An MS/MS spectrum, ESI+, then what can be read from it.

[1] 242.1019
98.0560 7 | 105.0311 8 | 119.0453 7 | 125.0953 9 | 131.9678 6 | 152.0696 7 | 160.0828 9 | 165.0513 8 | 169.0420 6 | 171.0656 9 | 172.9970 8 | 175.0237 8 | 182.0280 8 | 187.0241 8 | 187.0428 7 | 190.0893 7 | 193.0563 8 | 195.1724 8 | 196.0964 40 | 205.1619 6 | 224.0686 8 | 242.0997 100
Ion formula probably C11H16NO5+. tR 0.4 min.

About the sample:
Source: Homo sapiens
Instrument: maXis
Material: skin
Clinical group: healthy
Title: DrugMetabolism
